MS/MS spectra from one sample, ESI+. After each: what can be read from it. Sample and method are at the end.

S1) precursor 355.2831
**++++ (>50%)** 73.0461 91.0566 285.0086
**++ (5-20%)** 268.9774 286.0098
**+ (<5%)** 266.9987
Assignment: Likely siloxane background ion. Estimated probability 0.95. Elutes at 6.6 min.

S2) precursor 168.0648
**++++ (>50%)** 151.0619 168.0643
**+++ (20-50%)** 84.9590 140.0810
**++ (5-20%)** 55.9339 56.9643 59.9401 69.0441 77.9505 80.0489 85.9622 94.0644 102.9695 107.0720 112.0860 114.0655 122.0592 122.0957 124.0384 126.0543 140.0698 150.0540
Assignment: Composition C8H10NO3+; not identified further. Elutes at 6.6 min.

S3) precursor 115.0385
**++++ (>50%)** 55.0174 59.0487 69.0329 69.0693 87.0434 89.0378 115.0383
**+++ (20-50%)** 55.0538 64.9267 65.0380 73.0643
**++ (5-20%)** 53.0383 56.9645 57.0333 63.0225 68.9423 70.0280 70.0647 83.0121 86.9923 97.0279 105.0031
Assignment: Mass differences fit CO to 87.0434, CH4O to 83.0121, CH2O2 to 69.0329, C2H4O2 to 55.0174. By mass alone: 97.0279 C5H5O2+, 87.0434 C4H7O2+, 83.0121 C4H3O2+, 70.0280 C3H4NO+, 69.0329 C4H5O+, 65.0380 C5H5+, 63.0225 C5H3+, 59.0487 C3H7O+, 57.0333 C3H5O+, 55.0538 C4H7+, 55.0174 C3H3O+, 53.0383 C4H5+. No formula scored well. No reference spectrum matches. Elutes at 6.7 min.

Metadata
Instrument: Orbitrap Fusion Lumos
Run type: blank
Method: C18 HSS T3, positive mode
Dataset: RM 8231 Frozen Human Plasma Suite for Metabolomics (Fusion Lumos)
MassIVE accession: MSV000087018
